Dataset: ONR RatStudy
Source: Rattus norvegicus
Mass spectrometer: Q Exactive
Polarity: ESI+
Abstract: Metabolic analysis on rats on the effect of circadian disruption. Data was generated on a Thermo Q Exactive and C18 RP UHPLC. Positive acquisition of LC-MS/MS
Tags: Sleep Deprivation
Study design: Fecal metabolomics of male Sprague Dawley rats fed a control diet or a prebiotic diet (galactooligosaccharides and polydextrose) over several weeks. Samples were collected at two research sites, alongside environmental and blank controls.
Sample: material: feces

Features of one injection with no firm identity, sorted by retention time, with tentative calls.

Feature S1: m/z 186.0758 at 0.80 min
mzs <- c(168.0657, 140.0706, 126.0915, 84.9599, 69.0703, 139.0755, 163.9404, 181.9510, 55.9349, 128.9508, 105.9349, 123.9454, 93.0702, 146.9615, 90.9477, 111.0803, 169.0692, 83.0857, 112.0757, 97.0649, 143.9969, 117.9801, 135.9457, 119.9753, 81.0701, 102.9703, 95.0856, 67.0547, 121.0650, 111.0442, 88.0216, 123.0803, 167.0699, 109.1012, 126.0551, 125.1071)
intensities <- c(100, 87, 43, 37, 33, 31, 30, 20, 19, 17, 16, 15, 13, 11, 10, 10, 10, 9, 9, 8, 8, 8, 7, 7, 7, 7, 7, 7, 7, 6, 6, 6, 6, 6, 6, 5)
annotation <- c("C8H10NO3+ (H2O lost)", "C7H10NO2+ (CH2O2 lost)", NA, NA, "C5H9+", NA, NA, NA, NA, NA, NA, NA, "C7H9+ (CH3NO4 lost)", NA, NA, "C7H11O+ (CHNO3 lost)", NA, "C6H11+", "C6H10NO+ (C2H2O3 lost)", "C6H9O+ (C2H3NO3 lost)", NA, NA, NA, NA, "C6H9+", NA, "C7H11+ (CHNO4 lost)", "C5H7+", NA, "C6H7O2+ (C2H5NO2 lost)", NA, NA, NA, NA, "C6H8NO2+ (C2H4O2 lost)", NA)
C8H12NO4+; most likely C8H11NO4 as [M+H]+. No structure assigned.

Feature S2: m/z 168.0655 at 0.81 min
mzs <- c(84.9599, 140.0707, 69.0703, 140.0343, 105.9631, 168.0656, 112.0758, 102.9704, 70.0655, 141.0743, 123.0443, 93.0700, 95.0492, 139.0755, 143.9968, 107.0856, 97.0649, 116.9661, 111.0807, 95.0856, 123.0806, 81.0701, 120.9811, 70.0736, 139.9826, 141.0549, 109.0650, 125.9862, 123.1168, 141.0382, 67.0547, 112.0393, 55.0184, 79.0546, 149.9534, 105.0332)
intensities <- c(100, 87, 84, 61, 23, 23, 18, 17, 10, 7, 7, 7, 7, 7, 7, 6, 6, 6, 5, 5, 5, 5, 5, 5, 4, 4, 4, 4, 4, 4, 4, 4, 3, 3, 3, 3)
annotation <- c(NA, "C7H10NO2+ (CO lost)", "C5H9+ (C3HNO3 lost)", "C6H6NO3+ (C2H4 lost)", NA, "C8H10NO3+ (precursor)", "C6H10NO+ (C2O2 lost)", NA, "C4H8N+ (C4H2O3 lost)", NA, "C7H7O2+ (CH3NO lost)", "C7H9+ (CHNO3 lost)", "C6H7O+ (C2H3NO2 lost)", NA, NA, NA, "C6H9O+ (C2HNO2 lost)", NA, NA, NA, NA, "C6H9+ (C2HNO3 lost)", NA, NA, NA, "C7H9O3+ (HCN lost)", "C7H9O+ (CHNO2 lost)", NA, NA, NA, NA, NA, NA, NA, NA, NA)
Best ion formula, uncertain: C8H10NO3+.

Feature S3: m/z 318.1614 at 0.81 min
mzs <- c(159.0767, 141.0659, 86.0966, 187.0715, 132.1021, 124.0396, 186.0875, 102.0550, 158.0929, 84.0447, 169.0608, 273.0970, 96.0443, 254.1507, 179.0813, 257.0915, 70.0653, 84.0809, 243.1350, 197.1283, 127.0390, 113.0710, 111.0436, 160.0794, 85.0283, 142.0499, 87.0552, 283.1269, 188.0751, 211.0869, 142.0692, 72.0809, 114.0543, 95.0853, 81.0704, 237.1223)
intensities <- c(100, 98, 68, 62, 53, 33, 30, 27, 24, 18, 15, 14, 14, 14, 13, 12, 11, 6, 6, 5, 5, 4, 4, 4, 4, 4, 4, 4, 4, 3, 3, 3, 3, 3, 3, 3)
Fragments with one fitting formula: 102.0550 C4H8NO2+, 86.0966 C5H12N+, 84.0809 C5H10N+, 84.0447 C4H6NO+, 70.0653 C4H8N+. Commonly read as 86.0966 (leucine or isoleucine immonium), 84.0447 (glutamate or glutamine fragment), though other structures fit. Formula: undetermined. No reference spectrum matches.

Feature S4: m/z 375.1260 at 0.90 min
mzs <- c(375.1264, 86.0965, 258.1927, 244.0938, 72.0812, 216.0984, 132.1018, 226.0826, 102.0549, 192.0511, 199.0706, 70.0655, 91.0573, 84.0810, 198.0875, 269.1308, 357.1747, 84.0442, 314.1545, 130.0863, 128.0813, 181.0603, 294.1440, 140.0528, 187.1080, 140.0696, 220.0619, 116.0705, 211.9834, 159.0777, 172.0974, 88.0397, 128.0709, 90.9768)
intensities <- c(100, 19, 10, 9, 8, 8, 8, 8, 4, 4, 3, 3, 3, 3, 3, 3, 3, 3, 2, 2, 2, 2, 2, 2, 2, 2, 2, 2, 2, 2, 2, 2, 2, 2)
Fragments with one fitting formula: 128.0813 C5H10N3O+, 116.0705 C5H10NO2+, 102.0549 C4H8NO2+, 88.0397 C3H6NO2+, 86.0965 C5H12N+, 84.0810 C5H10N+, 84.0442 C4H6NO+, 72.0812 C4H10N+, 70.0655 C4H8N+. Commonly read as 86.0965 (leucine or isoleucine immonium), 84.0810 (lysine or pipecolate immonium), 70.0655 (proline immonium), though other structures fit. Formula: undetermined. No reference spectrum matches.

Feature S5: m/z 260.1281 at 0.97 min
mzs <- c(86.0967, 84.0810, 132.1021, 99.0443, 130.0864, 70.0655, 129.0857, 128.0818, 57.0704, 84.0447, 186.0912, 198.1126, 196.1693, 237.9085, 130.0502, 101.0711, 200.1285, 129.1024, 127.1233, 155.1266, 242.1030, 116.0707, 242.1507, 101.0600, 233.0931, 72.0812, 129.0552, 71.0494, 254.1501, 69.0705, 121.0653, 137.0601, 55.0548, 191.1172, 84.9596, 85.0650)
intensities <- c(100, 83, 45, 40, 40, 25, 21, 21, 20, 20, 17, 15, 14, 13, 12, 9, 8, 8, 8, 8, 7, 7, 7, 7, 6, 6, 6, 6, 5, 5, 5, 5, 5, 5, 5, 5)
Tentative formulas, best first: C15H18NO3+, score 0.71. The first would be C15H17NO3 as [M+H]+. Assuming C15H18NO3+: main product ions: 186.0912 C12H12NO+, 137.0601 C8H9O2+, 130.0864 C6H12NO2+, 130.0502 C5H8NO3+, 129.0552 C6H9O3+, 121.0653 C8H9O+, 116.0707 C5H10NO2+, 101.0600 C5H9O2+, 99.0443 C5H7O2+, 86.0967 C5H12N+, 85.0650 C5H9O+, 84.0810 C5H10N+, 84.0447 C4H6NO+, 72.0812 C4H10N+, 71.0494 C4H7O+, 70.0655 C4H8N+, 69.0705 C5H9+, 57.0704 C4H9+, 55.0548 C4H7+. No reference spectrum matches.

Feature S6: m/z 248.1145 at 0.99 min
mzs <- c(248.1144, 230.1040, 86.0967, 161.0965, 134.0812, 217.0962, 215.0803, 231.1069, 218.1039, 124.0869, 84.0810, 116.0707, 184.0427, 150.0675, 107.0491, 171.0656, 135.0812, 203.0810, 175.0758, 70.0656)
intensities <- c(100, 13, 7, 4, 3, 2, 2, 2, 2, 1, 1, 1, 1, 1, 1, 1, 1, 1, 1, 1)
Losses from the precursor: H2O to 230.1040, CH2O to 218.1039. Fragments with one fitting formula: 134.0812 C5H12NO3+, 116.0707 C5H10NO2+, 86.0967 C5H12N+, 84.0810 C5H10N+. Commonly read as 86.0967 (leucine or isoleucine immonium), though other structures fit. Tentative formulas, best first: C10H18NO6+, score 0.38. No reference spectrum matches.

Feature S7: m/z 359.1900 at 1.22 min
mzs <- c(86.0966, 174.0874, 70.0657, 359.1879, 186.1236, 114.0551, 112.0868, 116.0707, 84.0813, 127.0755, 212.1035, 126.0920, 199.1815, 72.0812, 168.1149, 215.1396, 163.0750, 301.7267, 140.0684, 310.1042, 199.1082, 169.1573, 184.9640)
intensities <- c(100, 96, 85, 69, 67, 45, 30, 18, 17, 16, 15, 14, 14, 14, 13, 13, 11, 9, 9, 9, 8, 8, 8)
Fragments with one fitting formula: 126.0920 C7H12NO+, 116.0707 C5H10NO2+, 114.0551 C5H8NO2+, 86.0966 C5H12N+, 84.0813 C5H10N+, 72.0812 C4H10N+, 70.0657 C4H8N+. Commonly read as 86.0966 (leucine or isoleucine immonium), 84.0813 (lysine or pipecolate immonium), 70.0657 (proline immonium), though other structures fit. Formula: undetermined. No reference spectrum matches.

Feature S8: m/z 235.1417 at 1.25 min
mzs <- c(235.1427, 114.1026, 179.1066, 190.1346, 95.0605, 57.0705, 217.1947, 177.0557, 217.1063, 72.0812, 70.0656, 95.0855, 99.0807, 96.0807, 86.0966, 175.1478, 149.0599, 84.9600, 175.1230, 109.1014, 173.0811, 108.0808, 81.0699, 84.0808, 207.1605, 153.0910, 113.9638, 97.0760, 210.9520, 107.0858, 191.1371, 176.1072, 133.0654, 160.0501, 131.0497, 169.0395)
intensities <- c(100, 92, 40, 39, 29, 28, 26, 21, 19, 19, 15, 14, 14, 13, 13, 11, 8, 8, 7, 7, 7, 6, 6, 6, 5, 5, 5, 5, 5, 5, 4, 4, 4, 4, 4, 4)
Fragments with one fitting formula: 109.1014 C8H13+, 108.0808 C7H10N+, 97.0760 C5H9N2+, 96.0807 C6H10N+, 95.0855 C7H11+, 95.0605 C5H7N2+, 86.0966 C5H12N+, 84.0808 C5H10N+, 81.0699 C6H9+, 72.0812 C4H10N+, 70.0656 C4H8N+, 57.0705 C4H9+. Commonly read as 70.0656 (proline immonium), though other structures fit. Formula: undetermined. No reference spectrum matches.

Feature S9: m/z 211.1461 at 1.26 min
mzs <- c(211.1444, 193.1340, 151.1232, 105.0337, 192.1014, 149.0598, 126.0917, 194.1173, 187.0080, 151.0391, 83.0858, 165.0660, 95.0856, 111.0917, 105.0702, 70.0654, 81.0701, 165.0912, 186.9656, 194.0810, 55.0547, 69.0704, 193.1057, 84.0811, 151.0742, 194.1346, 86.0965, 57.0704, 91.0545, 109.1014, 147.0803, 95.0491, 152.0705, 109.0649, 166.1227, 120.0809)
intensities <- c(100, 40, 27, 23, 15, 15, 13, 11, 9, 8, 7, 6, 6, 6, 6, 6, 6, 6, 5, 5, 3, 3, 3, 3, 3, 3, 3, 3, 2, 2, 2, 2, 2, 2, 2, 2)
Fragments with one fitting formula: 151.1232 C9H15N2+, 120.0809 C8H10N+, 111.0917 C6H11N2+, 109.1014 C8H13+, 105.0702 C8H9+, 95.0856 C7H11+, 91.0545 C7H7+, 86.0965 C5H12N+, 84.0811 C5H10N+, 83.0858 C6H11+, 81.0701 C6H9+, 70.0654 C4H8N+, 69.0704 C5H9+, 57.0704 C4H9+, 55.0547 C4H7+. Formula: undetermined. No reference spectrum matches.

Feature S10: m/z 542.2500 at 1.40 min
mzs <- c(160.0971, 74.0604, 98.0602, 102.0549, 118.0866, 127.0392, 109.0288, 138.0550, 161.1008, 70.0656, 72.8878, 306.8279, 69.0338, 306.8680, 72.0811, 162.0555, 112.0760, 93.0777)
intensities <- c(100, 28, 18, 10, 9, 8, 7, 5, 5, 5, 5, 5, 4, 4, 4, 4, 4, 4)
Fragments with one fitting formula: 118.0866 C5H12NO2+, 102.0549 C4H8NO2+, 74.0604 C3H8NO+. Formula: undetermined. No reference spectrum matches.

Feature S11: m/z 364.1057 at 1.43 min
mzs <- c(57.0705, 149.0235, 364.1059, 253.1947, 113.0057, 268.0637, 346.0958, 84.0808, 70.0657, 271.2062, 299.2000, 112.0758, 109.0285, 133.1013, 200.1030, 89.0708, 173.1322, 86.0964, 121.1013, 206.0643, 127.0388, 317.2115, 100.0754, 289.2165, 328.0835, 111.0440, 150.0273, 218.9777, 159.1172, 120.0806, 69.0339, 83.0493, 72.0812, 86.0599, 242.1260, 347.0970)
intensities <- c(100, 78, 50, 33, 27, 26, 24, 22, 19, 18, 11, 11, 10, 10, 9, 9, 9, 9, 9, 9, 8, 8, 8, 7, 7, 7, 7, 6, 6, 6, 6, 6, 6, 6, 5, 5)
Losses from the precursor: H2O to 346.0958. Fragments with one fitting formula: 173.1322 C13H17+, 159.1172 C12H15+, 133.1013 C10H13+, 120.0806 C8H10N+, 89.0708 C3H9N2O+, 86.0964 C5H12N+, 86.0599 C4H8NO+, 84.0808 C5H10N+, 72.0812 C4H10N+, 70.0657 C4H8N+, 57.0705 C4H9+. Commonly read as 84.0808 (lysine or pipecolate immonium), 70.0657 (proline immonium), though other structures fit. Formula: undetermined. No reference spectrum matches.

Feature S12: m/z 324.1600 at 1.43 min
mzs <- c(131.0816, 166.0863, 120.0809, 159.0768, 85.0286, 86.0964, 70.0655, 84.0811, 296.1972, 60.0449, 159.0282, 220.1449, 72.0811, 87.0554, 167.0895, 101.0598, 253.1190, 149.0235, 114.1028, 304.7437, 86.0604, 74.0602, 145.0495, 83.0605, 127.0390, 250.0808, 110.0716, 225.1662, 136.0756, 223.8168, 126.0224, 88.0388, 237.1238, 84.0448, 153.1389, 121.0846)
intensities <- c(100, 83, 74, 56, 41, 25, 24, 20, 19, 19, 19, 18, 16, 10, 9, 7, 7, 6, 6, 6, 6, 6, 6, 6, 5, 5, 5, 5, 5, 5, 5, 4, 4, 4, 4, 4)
Fragments with one fitting formula: 120.0809 C8H10N+, 87.0554 C3H7N2O+, 86.0964 C5H12N+, 86.0604 C4H8NO+, 85.0286 C4H5O2+, 84.0811 C5H10N+, 83.0605 C4H7N2+, 74.0602 C3H8NO+, 72.0811 C4H10N+, 70.0655 C4H8N+, 60.0449 C2H6NO+. Commonly read as 120.0809 (phenylalanine immonium), 86.0964 (leucine or isoleucine immonium), 84.0811 (lysine or pipecolate immonium), though other structures fit. Formula: undetermined. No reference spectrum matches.

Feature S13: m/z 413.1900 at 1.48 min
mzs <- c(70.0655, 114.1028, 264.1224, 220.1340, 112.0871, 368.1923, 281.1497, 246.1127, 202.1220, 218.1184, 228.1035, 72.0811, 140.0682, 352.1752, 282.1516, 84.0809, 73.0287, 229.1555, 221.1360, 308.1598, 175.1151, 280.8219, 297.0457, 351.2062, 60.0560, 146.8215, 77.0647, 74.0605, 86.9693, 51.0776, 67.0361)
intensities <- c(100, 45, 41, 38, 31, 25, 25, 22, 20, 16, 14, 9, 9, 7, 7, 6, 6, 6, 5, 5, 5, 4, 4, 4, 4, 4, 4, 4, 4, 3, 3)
Losses from the precursor: C5H8O4 to 281.1497. Fragments with one fitting formula: 84.0809 C5H10N+, 73.0287 C3H5O2+, 72.0811 C4H10N+, 70.0655 C4H8N+. Commonly read as 70.0655 (proline immonium), though other structures fit. Formula: undetermined. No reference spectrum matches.

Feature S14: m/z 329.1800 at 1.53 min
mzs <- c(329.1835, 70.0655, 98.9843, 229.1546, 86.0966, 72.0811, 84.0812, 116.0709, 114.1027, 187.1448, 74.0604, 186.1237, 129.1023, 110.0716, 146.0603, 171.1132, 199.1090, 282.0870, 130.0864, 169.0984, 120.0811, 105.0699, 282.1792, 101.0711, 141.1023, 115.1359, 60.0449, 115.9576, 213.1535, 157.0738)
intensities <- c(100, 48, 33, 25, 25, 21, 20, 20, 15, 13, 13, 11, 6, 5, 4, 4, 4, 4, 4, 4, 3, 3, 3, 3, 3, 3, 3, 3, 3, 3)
annotation <- c("C14H25N4O5+ (precursor)", "C4H8N+", NA, "C11H21N2O3+", "C5H12N+", "C4H10N+", "C5H10N+", "C5H10NO2+", "C5H12N3+", "C9H19N2O2+", "C3H8NO+", "C8H16N3O2+", "C6H13N2O+", "C5H8N3+", "C9H8NO+", "C8H15N2O2+", "C9H15N2O3+", NA, "C6H12NO2+", "C8H13N2O2+", "C8H10N+", "C8H9+", NA, "C4H9N2O+", "C7H13N2O+", NA, "C2H6NO+", NA, NA, NA)
Tentatively Asn-Val-Pro, CC(C)C(NC(=O)C(N)CC(N)=O)C(=O)N1CCCC1C(=O)O or a related isomer (C14H24N4O5, [M+H]+). A better scan would help confirm this.
Candidates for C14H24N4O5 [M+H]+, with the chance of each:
Asn-Val-Pro, CC(C)C(NC(=O)C(N)CC(N)=O)C(=O)N1CCCC1C(=O)O (0.51)
something else (0.49)

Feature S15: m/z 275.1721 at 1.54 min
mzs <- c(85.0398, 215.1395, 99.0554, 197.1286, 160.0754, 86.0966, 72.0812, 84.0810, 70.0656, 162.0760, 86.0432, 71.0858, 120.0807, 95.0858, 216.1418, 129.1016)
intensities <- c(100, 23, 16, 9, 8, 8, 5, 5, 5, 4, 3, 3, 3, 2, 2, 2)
Fragments with one fitting formula: 99.0554 C4H7N2O+, 86.0966 C5H12N+, 85.0398 C3H5N2O+, 84.0810 C5H10N+, 72.0812 C4H10N+. Tentative formulas, best first: C11H23N4O4+, score 0.10. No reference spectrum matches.

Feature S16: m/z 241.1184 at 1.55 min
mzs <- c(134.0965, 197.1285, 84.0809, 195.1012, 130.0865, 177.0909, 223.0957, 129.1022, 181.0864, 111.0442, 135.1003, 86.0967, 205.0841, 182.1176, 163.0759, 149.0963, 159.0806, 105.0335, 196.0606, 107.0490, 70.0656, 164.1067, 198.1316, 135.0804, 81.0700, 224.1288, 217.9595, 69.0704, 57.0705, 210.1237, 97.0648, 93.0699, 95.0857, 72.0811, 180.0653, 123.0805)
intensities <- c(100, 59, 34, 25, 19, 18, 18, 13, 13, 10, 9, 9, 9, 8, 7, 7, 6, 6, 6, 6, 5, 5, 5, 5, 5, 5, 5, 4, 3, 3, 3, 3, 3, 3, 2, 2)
annotation <- c("C9H12N+", "C10H17N2O2+ (CO2 lost)", "C5H10N+", NA, "C6H12NO2+", NA, NA, "C6H13N2O+", "C10H13O3+ (CH4N2O lost)", "C6H7O2+", NA, "C5H12N+", NA, "C10H16NO2+ (CHNO2 lost)", "C10H11O2+ (CH6N2O2 lost)", "C10H13O+ (CH4N2O3 lost)", NA, "C7H5O+", "C9H10NO4+ (C2H7N lost)", "C7H7O+", "C4H8N+", "C10H14NO+ (CH3NO3 lost)", NA, "C9H11O+", "C6H9+", NA, NA, NA, NA, NA, NA, NA, NA, NA, NA, NA)
C11H17N2O4+; most likely C11H16N2O4 as [M+H]+. No structure assigned. A better scan would help confirm this.
Candidates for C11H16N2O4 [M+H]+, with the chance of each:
NC(CCCCn1cccc1C(=O)O)C(=O)O (in silico) (0.10)
something else (0.90)
